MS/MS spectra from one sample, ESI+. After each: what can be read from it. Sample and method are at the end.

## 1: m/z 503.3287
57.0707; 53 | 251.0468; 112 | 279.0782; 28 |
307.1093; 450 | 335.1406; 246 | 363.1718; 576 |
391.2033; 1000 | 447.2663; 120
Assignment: The ion is C30H48O4P+. RT = 1124 s

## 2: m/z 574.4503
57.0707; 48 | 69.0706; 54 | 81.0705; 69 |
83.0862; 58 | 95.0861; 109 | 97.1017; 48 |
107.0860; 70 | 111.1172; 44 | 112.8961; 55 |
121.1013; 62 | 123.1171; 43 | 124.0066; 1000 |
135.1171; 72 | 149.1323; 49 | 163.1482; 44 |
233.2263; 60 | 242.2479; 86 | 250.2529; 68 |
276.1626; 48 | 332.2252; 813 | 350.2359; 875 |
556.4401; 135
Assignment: Ion C32H64NO5S+, likely [M+H]+ of C32H63NO5S; structure open. RT = 1128 s

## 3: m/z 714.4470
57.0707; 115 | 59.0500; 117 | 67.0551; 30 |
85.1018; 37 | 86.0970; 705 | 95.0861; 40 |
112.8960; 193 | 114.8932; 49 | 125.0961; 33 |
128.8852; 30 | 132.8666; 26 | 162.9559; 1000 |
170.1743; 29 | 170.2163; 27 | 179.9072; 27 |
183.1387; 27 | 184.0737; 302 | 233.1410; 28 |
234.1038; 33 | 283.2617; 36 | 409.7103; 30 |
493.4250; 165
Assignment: Fragments with one fitting formula: 86.0970 C5H12N+, 57.0707 C4H9+. RT = 1131 s

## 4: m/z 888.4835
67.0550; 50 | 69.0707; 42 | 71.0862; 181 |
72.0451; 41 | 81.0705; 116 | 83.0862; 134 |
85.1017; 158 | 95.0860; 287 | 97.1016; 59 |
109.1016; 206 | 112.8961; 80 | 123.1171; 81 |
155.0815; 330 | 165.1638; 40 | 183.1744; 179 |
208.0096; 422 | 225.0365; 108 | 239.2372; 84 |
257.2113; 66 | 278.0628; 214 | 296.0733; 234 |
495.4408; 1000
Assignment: Fragments with one fitting formula: 123.1171 C9H15+, 109.1016 C8H13+, 97.1016 C7H13+, 95.0860 C7H11+, 85.1017 C6H13+, 83.0862 C6H11+, 81.0705 C6H9+, 71.0862 C5H11+, 67.0550 C5H7+. RT = 1134 s

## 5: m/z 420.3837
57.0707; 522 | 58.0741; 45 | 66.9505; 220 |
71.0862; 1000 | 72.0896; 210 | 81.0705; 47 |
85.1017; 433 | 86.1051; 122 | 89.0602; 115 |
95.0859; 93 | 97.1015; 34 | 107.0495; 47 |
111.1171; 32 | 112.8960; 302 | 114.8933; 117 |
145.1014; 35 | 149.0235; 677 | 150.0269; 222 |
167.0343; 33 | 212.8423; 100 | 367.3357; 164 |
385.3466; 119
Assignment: The ion is C27H50NO2+. RT = 1134 s

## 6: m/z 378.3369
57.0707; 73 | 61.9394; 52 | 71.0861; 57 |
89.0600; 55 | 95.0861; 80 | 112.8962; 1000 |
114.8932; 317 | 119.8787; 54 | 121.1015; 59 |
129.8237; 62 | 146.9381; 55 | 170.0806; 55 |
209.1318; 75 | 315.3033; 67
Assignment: Fragments with one fitting formula: 121.1015 C9H13+, 95.0861 C7H11+, 89.0600 C4H9O2+, 71.0861 C5H11+. RT = 1137 s

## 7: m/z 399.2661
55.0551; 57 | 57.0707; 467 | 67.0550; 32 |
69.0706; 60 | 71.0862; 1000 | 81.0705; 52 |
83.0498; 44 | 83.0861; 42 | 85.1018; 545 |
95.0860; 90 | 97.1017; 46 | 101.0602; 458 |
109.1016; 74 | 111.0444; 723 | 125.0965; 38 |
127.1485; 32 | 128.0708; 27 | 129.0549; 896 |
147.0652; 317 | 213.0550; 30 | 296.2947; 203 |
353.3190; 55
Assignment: Formula candidates: C22H40O4P+ 0.85. The first would be C22H39O4P as [M+H]+. If C22H40O4P+: fragments: 109.1016 C8H13+, 97.1017 C7H13+, 95.0860 C7H11+, 85.1018 C6H13+, 83.0861 C6H11+, 83.0498 C5H7O+, 81.0705 C6H9+, 71.0862 C5H11+, 69.0706 C5H9+, 57.0707 C4H9+, 55.0551 C4H7+. RT = 1137 s

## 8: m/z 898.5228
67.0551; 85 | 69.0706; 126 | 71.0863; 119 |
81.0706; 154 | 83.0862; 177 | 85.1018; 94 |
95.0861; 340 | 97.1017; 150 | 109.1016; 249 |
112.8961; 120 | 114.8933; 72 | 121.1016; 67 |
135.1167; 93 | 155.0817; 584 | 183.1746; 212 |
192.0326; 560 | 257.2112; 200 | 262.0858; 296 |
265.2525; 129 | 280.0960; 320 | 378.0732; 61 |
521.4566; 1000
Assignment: Fragments with one fitting formula: 155.0817 C7H11N2O2+, 121.1016 C9H13+, 109.1016 C8H13+, 97.1017 C7H13+, 95.0861 C7H11+, 85.1018 C6H13+, 83.0862 C6H11+, 81.0706 C6H9+, 71.0863 C5H11+, 69.0706 C5H9+. RT = 1137 s

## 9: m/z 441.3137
57.0707; 1000 = C4H9+ | 62.8967; 140 | 69.0707; 307 = C5H9+ |
71.0863; 293 = C5H11+ | 75.1042; 140 | 75.8876; 135 |
81.0706; 232 = C6H9+ | 83.0859; 193 = C6H11+ | 95.0860; 869 = C7H11+ |
101.0602; 338 = C5H9O2+ | 109.1016; 342 = C8H13+ | 111.0443; 791 = C6H7O2+ |
112.8962; 184 | 123.1172; 280 = C9H15+ | 129.0551; 253 |
160.0366; 171 | 315.1572; 909 | 322.3541; 172 |
328.8506; 170 | 396.8800; 175
Assignment: Ion formula probably C27H46KO2+. Another ion of the same compound would help confirm this. (p = 0.59). RT = 1138 s

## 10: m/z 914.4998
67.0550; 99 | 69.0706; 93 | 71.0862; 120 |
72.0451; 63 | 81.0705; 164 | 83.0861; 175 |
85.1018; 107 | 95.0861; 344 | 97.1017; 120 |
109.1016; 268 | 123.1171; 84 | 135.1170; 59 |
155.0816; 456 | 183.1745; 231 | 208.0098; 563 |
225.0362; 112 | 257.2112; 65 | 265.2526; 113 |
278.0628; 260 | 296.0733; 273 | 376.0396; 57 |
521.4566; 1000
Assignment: Fragments with one fitting formula: 135.1170 C10H15+, 123.1171 C9H15+, 109.1016 C8H13+, 97.1017 C7H13+, 95.0861 C7H11+, 85.1018 C6H13+, 83.0861 C6H11+, 81.0705 C6H9+, 72.0451 C3H6NO+, 71.0862 C5H11+, 69.0706 C5H9+, 67.0550 C5H7+. RT = 1141 s

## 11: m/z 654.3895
67.0550; 36 | 69.0706; 40 = C5H9+ | 81.0705; 58 = C6H9+ |
83.0862; 37 | 95.0861; 50 = C7H11+ | 97.0655; 26 |
107.0860; 31 | 109.1017; 33 | 136.9402; 213 |
161.9719; 114 = C2H6KNO3P+ | 179.9824; 1000 = C2H8KNO4P+ | 277.2528; 26
Assignment: Tentatively the lipid PE O-28:3 (C33H62NO7P, [M+K]+). Another ion of the same compound would help confirm this. (p = 0.57). RT = 1144 s

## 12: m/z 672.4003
57.0707; 23 | 67.0550; 21 | 81.0705; 23 |
95.0862; 39 | 109.1017; 51 = C8H13+ | 125.0965; 23 |
136.9402; 231 | 161.9718; 64 = C2H6KNO3P+ | 179.9824; 1000 = C2H8KNO4P+ |
183.1747; 25 | 189.1124; 38 | 227.1281; 65 = C12H19O4+ |
399.2373; 24 | 493.4254; 162 = C31H57O4+ | 629.3597; 30
Assignment: Probably PE 28:1, C33H64NO8P, as [M+K]+. Another ion of the same compound would help confirm this. (p = 0.86). RT = 1144 s

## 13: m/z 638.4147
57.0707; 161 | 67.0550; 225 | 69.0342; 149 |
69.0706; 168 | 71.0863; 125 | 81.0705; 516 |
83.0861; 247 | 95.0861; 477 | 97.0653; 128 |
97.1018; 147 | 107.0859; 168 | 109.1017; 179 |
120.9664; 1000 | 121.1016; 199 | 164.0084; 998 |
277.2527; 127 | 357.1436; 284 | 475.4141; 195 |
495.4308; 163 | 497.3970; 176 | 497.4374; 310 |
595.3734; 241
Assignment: Precursor loses C2H8NO4P to 497.3970. Fragments with one fitting formula: 121.1016 C9H13+, 109.1017 C8H13+, 107.0859 C8H11+, 97.1018 C7H13+, 97.0653 C6H9O+, 95.0861 C7H11+, 83.0861 C6H11+, 81.0705 C6H9+, 71.0863 C5H11+, 69.0706 C5H9+, 69.0342 C4H5O+, 67.0550 C5H7+. RT = 1148 s

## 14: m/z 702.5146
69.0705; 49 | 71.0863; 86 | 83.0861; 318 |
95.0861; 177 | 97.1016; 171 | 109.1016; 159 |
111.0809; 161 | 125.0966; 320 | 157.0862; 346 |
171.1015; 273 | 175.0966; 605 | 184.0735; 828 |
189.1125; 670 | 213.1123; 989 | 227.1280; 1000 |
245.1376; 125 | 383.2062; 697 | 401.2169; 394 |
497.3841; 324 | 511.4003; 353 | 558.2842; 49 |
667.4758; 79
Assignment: Fragments with one fitting formula: 157.0862 C8H13O3+, 125.0966 C8H13O+, 111.0809 C7H11O+, 109.1016 C8H13+, 97.1016 C7H13+, 95.0861 C7H11+, 83.0861 C6H11+, 71.0863 C5H11+. RT = 1148 s

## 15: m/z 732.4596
55.0551; 77 = C4H7+ | 67.0550; 214 = C5H7+ | 79.0549; 189 = C6H7+ |
81.0705; 212 = C6H9+ | 86.0970; 131 = C5H12N+ | 91.0548; 281 = C7H7+ |
93.0704; 199 = C7H9+ | 95.0861; 158 = C7H11+ | 104.1074; 757 = C5H14NO+ |
105.0703; 205 = C8H9+ | 107.0860; 130 = C8H11+ | 109.1016; 94 = C8H13+ |
117.0702; 75 = C9H9+ | 119.0859; 292 = C9H11+ | 121.1014; 74 = C9H13+ |
131.0858; 101 = C10H11+ | 133.1013; 143 = C10H13+ | 147.1167; 90 = C11H15+ |
157.1011; 69 = C12H13+ | 175.1482; 261 = C13H19+ | 184.0735; 1000 = C5H15NO4P+ |
333.2421; 151
Assignment: Ion formula probably C41H67NO8P+. Class: Glycerophospholipids. (p = 0.56). RT = 1150 s

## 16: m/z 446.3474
57.0707; 88 = C4H9+ | 73.0475; 84 | 85.1018; 447 = C6H13+ |
91.0580; 149 | 95.0861; 67 = C7H11+ | 112.8962; 97 |
113.0965; 938 = C7H13O+ | 149.0450; 23 | 167.0555; 83 = C5H11O6+ |
299.2216; 1000 | 359.0285; 58 | 360.0287; 198
Assignment: [M+NH4]+ of C24H44O6; best candidate, uncertain: Triheptanoin, CCCCCCC(=O)OCC(COC(=O)CCCCCC)OC(=O)CCCCCC. Class: Glycerolipids. (p = 0.64). RT = 1153 s.
Chance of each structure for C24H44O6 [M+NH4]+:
Triheptanoin, CCCCCCC(=O)OCC(COC(=O)CCCCCC)OC(=O)CCCCCC: 0.64
something else: 0.36

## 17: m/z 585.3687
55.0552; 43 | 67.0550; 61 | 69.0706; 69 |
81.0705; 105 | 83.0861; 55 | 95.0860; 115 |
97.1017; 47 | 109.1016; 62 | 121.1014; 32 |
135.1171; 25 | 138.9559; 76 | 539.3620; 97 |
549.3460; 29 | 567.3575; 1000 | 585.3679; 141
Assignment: Fragments with one fitting formula: 109.1016 C8H13+, 95.0860 C7H11+, 83.0861 C6H11+, 81.0705 C6H9+, 69.0706 C5H9+, 67.0550 C5H7+. Formula candidates: C30H54N2O7P+ 0.15. RT = 1154 s

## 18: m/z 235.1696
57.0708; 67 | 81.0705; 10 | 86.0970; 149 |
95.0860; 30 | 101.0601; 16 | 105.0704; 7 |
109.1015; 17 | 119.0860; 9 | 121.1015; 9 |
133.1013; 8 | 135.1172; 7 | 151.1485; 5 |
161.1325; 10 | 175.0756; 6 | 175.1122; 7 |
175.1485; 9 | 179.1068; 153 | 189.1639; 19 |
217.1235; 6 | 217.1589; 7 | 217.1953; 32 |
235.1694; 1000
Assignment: Precursor loses CH2O2 to 189.1639, C4H8 to 179.1068. Fragments with one fitting formula: 133.1013 C10H13+, 121.1015 C9H13+, 119.0860 C9H11+, 109.1015 C8H13+, 101.0601 C5H9O2+, 95.0860 C7H11+, 86.0970 C5H12N+, 81.0705 C6H9+. RT = 1154 s

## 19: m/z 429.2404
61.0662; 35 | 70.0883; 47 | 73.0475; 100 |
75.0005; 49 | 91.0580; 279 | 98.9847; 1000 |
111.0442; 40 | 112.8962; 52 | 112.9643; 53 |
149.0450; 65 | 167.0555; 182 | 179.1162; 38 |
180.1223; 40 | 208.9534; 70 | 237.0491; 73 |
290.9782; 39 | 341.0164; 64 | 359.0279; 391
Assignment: Reads as siloxane background ion. (p = 0.95). RT = 1157 s

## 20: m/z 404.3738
57.0707; 326 = C4H9+ | 59.0500; 164 = C3H7O+ | 69.0707; 70 = C5H9+ |
71.0863; 528 = C5H11+ | 80.0556; 24 | 81.0705; 35 |
83.0862; 123 = C6H11+ | 85.1018; 344 = C6H13+ | 87.0811; 142 = C5H11O+ |
97.1017; 121 = C7H13+ | 101.0602; 1000 = C5H9O2+ | 103.0758; 51 = C5H11O2+ |
112.8961; 67 | 124.1248; 34 | 188.9025; 31 |
196.0814; 29 | 308.1796; 33
Assignment: Ion formula probably C23H50NO4+. (p = 0.70). RT = 1157 s

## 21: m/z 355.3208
57.0708; 579 = C4H9+ | 67.0551; 1000 = C5H7+ | 69.0708; 37 |
71.0499; 48 = C4H7O+ | 71.0863; 299 = C5H11+ | 73.0475; 222 |
81.0706; 172 = C6H9+ | 83.0864; 47 = C6H11+ | 85.0654; 504 = C5H9O+ |
85.1018; 193 = C6H13+ | 86.0971; 100 | 90.0555; 200 |
91.0579; 322 | 95.0497; 215 = C6H7O+ | 95.0861; 203 = C7H11+ |
97.1019; 38 | 99.0445; 49 = C5H7O2+ | 109.1017; 99 = C8H13+ |
113.0601; 941 = C6H9O2+ | 127.1122; 99 = C8H15O+ | 131.0705; 157 = C6H11O3+ |
285.0099; 392
Assignment: Ion formula probably C22H43O3+. (p = 0.70). RT = 1161 s.
Chance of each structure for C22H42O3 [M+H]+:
hexadecyl 5-hydroxy-2-methylpent-2-enoate, CCCCCCCCCCCCCCCCOC(=O)C(C)=CCCO: 0.20
something else: 0.80

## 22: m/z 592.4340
57.0707; 87 = C4H9+ | 67.0550; 28 | 69.0706; 27 |
71.0863; 67 = C5H11+ | 81.0704; 41 = C6H9+ | 83.0862; 43 = C6H11+ |
85.1017; 50 = C6H13+ | 95.0860; 114 = C7H11+ | 97.1017; 28 |
109.1016; 86 = C8H13+ | 112.8961; 37 | 114.8931; 31 |
183.1745; 107 = C12H23O+ | 201.1851; 78 = C12H25O2+ | 238.2531; 109 = C16H32N+ |
251.2370; 22 | 257.2111; 1000 = C15H29O3+ | 336.2298; 132
Assignment: Probably PE O-26:1, C31H62NO7P, as [M+H]+. (p = 0.78). RT = 1174 s

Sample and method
Source given for the study: Bathymodiolus antarcticus|1684310
Instrument: Q Exactive
Preparation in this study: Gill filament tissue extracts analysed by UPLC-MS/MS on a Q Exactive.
This injection: material: gill filament
Data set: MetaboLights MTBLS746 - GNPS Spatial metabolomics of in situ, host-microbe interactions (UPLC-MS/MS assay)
